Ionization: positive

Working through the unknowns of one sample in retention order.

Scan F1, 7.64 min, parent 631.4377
- 99.0836 0.007
- 101.0948 0.005
- 115.0732 0.012
- 133.0877 0.007
- 185.1144 0.023 (C8H18NaO3+)
- 186.1220 0.006
- 213.1119 0.006 (C11H17O4+)
- 214.1314 0.008
- 234.1710 0.006
- 272.1775 0.010 (C18H24O2+•)
- 311.3012 0.006
- 387.2339 0.012 (C18H36NaO7+)
- 407.3698 0.005
- 425.3773 0.010 (C30H49O+)
- 443.3885 0.007 (C30H51O2+)
- 445.2771 0.011 (C21H42NaO8+)
- 503.3216 0.009
- 529.4039 0.006
- 573.4330 0.080
- 574.4354 0.030
- 575.4398 0.005
- 627.9056 0.014
- 628.4047 0.018
- 628.4680 0.011
- 628.9102 0.007
- 629.4060 0.006
- 629.4608 0.009
- 631.4401 1.000 (C32H64NaO10+ (precursor))
What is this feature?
Tentatively CCCCCCCCCCCCCCCCOCCOCCOCCOCCOCCOCCOCCOCC(=O)O or a related isomer (C32H64O10, [M+Na]+). A better scan would help confirm this. (p = 0.63).
Chance of each structure for C32H64O10 [M+Na]+: 63% CCCCCCCCCCCCCCCCOCCOCCOCCOCCOCCOCCOCCOCC(=O)O; 37% other

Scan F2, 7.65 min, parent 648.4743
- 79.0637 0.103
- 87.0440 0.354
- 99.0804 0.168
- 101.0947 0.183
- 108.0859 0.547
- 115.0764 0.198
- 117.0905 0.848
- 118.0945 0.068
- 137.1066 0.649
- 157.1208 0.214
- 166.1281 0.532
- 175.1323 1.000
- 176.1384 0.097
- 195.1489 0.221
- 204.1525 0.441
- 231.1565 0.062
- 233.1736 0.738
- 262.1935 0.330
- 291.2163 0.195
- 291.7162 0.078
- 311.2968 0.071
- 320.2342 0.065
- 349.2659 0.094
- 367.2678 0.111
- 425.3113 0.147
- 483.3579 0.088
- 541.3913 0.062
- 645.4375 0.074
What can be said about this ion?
Small ions: 137.1066 C8H13N2+, 99.0804 C6H11O+, 87.0440 C4H7O2+. Formula: undetermined. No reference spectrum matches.

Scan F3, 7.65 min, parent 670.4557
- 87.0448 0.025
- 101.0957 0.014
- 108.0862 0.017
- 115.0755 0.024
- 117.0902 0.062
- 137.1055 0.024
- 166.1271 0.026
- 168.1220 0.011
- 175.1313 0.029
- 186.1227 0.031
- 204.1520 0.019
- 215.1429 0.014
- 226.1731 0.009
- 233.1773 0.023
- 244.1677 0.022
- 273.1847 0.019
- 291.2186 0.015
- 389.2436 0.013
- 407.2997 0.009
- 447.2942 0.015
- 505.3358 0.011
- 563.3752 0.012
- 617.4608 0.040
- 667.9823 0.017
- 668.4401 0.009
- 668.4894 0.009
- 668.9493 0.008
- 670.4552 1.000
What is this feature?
Small ions: 115.0755 C6H11O2+, 101.0957 C6H13O+. Formula: undetermined. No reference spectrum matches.
